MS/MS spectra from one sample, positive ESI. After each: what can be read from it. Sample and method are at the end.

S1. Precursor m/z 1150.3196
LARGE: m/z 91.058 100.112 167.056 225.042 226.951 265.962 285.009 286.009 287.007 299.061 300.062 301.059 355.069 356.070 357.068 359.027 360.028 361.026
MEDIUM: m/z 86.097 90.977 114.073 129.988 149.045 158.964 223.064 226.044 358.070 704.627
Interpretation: Reads as siloxane background ion. Eluted at 759 s.

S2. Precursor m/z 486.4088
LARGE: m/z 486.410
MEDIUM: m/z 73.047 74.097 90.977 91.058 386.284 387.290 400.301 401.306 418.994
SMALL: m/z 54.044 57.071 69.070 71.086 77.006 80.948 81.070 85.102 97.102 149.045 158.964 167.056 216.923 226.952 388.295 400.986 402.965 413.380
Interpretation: Low-mass fragments fit 149.045 C5H9O5+, 97.102 C7H13+, 81.070 C6H9+, 69.070 C5H9+. Eluted at 760 s.

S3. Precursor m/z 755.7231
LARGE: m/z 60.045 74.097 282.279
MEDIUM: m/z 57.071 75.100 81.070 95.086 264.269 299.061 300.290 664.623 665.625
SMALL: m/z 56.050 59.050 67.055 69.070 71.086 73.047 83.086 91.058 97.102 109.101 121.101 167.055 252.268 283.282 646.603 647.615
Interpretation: Low-mass fragments fit 95.086 C7H11+, 81.070 C6H9+, 74.097 C4H12N+. Eluted at 762 s.

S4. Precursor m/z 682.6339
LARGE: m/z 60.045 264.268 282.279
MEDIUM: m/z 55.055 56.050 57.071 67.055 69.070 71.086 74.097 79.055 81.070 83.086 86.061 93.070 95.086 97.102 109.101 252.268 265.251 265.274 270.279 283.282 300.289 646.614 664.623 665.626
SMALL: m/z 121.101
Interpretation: Tentatively the lipid Cer 42:1;O4 (C42H83NO5, [M+H]+). Eluted at 763 s.
Annotated peaks: 664.623 C42H82NO4+ (loss of H2O); 646.614 C42H80NO3+ (loss of 2 H2O); 300.289 C18H38NO2+; 282.279 C18H36NO+; 270.279 C17H36NO+; 264.268 C18H34N+; 252.268 C17H34N+; 109.101 C8H13+; 97.102 C7H13+; 95.086 C7H11+; 93.070 C7H9+; 86.061 C4H8NO+; 83.086 C6H11+; 81.070 C6H9+; 79.055 C6H7+; 74.097 C4H12N+; 71.086 C5H11+; 69.070 C5H9+; 67.055 C5H7+; 60.045 C2H6NO+; 57.071 C4H9+; 56.050 C3H6N+; 55.055 C4H7+

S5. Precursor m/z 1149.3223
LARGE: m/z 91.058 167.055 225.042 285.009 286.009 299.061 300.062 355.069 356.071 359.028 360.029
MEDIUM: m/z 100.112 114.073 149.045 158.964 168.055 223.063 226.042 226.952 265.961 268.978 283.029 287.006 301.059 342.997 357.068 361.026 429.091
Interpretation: Reads as siloxane background ion. Eluted at 771 s.

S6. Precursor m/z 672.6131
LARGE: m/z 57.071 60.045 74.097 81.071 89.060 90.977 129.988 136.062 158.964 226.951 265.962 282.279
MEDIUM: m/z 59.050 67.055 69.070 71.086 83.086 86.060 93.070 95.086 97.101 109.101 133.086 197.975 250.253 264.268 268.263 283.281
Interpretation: Tentatively the lipid Cer 40:0;O5 (C40H81NO6, [M+H]+). Eluted at 772 s.
Annotated peaks: 250.253 C17H32N+; 109.101 C8H13+; 97.101 C7H13+; 95.086 C7H11+; 93.070 C7H9+; 86.060 C4H8NO+; 83.086 C6H11+; 81.071 C6H9+; 74.097 C4H12N+; 71.086 C5H11+; 69.070 C5H9+; 67.055 C5H7+; 60.045 C2H6NO+; 59.050 C3H7O+; 57.071 C4H9+

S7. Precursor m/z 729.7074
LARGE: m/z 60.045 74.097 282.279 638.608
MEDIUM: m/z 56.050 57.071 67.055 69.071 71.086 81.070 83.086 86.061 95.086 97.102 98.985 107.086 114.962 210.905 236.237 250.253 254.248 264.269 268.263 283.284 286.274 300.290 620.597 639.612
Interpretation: Ion formula probably C44H93N2O5+. Another ion of the same compound would help confirm this. Eluted at 774 s.
Annotated peaks: 300.290 C18H38NO2+; 286.274 C17H36NO2+; 282.279 C18H36NO+; 268.263 C17H34NO+; 264.269 C18H34N+; 254.248 C16H32NO+; 250.253 C17H32N+; 236.237 C16H30N+; 107.086 C8H11+; 97.102 C7H13+; 95.086 C7H11+; 86.061 C4H8NO+; 83.086 C6H11+; 81.070 C6H9+; 74.097 C4H12N+; 71.086 C5H11+; 69.071 C5H9+; 67.055 C5H7+; 60.045 C2H6NO+; 57.071 C4H9+; 56.050 C3H6N+

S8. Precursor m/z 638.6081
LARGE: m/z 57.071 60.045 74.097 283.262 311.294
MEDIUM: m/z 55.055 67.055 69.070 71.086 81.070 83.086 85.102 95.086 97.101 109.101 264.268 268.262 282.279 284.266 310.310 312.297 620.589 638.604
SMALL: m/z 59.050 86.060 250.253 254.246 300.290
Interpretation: Ion formula probably C40H80NO4+. Eluted at 777 s.

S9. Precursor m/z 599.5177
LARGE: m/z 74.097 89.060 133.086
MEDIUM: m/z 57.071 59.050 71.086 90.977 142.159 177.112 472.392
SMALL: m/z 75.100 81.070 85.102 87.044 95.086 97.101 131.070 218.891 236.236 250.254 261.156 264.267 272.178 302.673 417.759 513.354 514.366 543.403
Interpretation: Low-mass fragments fit 89.060 C4H9O2+, 74.097 C4H12N+, 71.086 C5H11+. Commonly read as 89.060 (polyethylene glycol unit), though other structures fit. Eluted at 780 s.

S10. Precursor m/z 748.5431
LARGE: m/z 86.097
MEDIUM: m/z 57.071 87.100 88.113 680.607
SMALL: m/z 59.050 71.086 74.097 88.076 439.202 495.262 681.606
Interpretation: Low-mass fragments fit 88.113 C5H14N+, 86.097 C5H12N+. Commonly read as 86.097 (leucine or isoleucine immonium), though other structures fit. Ranked ion formulas (unconfirmed): C47H75NO4P+ 0.09. Eluted at 783 s.

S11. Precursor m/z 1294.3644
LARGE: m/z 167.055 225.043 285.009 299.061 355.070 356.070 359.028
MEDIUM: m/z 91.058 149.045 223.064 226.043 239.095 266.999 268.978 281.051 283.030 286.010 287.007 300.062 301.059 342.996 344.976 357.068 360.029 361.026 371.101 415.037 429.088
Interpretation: Reads as siloxane background ion. Eluted at 786 s.

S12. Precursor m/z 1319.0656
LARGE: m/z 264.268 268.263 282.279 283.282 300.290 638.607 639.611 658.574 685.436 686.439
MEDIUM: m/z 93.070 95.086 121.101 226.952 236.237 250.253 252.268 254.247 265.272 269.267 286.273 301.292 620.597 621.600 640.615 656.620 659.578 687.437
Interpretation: Low-mass fragments fit 95.086 C7H11+, 93.070 C7H9+. Eluted at 786 s.

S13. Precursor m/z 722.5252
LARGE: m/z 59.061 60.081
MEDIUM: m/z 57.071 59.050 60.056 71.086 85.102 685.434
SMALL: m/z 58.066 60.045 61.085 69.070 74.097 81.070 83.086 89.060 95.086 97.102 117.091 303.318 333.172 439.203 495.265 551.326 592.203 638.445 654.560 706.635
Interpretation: Low-mass fragments fit 85.102 C6H13+, 71.086 C5H11+. Eluted at 786 s.

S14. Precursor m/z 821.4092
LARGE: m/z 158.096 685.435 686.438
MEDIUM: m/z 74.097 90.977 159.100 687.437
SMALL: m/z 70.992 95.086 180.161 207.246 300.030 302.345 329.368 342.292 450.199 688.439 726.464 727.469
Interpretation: Low-mass fragments fit 158.096 C11H12N+, 74.097 C4H12N+. Eluted at 787 s.

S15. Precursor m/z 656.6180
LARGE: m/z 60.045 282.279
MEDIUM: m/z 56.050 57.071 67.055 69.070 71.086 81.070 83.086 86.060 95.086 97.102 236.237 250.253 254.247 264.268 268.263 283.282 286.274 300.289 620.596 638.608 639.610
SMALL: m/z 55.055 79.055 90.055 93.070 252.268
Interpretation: Tentatively the lipid Cer 40:0;O4 (C40H81NO5, [M+H]+). Eluted at 787 s.
Annotated peaks: 638.608 C40H80NO4+ (loss of H2O); 300.289 C18H38NO2+; 286.274 C17H36NO2+; 282.279 C18H36NO+; 268.263 C17H34NO+; 264.268 C18H34N+; 254.247 C16H32NO+; 250.253 C17H32N+; 236.237 C16H30N+; 97.102 C7H13+; 95.086 C7H11+; 93.070 C7H9+; 90.055 C3H8NO2+; 86.060 C4H8NO+; 83.086 C6H11+; 81.070 C6H9+; 79.055 C6H7+; 71.086 C5H11+; 69.070 C5H9+; 67.055 C5H7+; 60.045 C2H6NO+; 57.071 C4H9+; 56.050 C3H6N+; 55.055 C4H7+

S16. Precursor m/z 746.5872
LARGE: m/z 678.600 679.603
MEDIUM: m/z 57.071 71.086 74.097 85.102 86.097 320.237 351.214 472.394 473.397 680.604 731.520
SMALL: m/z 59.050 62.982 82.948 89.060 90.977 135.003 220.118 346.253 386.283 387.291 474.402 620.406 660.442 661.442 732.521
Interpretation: Low-mass fragments fit 86.097 C5H12N+, 85.102 C6H13+, 74.097 C4H12N+, 71.086 C5H11+. Eluted at 792 s.

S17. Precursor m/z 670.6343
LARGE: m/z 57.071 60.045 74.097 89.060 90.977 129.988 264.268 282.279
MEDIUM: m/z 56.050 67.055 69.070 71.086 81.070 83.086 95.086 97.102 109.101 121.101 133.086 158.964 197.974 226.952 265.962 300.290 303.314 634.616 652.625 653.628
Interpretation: Likely the lipid Cer 41:0;O4 (C41H83NO5, [M+H]+). Eluted at 795 s.
Annotated peaks: 652.625 C41H82NO4+ (loss of H2O); 634.616 C41H80NO3+ (loss of 2 H2O); 300.290 C18H38NO2+; 282.279 C18H36NO+; 264.268 C18H34N+; 109.101 C8H13+; 97.102 C7H13+; 95.086 C7H11+; 83.086 C6H11+; 81.070 C6H9+; 74.097 C4H12N+; 71.086 C5H11+; 69.070 C5H9+; 67.055 C5H7+; 60.045 C2H6NO+; 57.071 C4H9+; 56.050 C3H6N+

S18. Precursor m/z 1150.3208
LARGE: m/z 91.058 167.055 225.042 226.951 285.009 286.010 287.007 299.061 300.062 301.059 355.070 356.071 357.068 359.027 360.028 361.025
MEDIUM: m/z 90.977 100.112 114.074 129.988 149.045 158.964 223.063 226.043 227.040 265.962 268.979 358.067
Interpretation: Reads as siloxane background ion. Eluted at 795 s.

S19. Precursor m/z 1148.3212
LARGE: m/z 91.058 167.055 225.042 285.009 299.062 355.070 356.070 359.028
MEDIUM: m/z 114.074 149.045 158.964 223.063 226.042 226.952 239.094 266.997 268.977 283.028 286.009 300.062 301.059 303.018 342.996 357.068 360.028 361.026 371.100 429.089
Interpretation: Reads as siloxane background ion. Eluted at 796 s.

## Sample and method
Source given for the study: environmental samples
Instrument: Q Exactive HF
Preparation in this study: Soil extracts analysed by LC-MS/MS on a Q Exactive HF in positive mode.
Material: forest soil
Setting: forest
Method: positive mode LC-MS/MS, Q Exactive HF
Study: Tuebingen Forest Soil Meta-Metabolome
Repository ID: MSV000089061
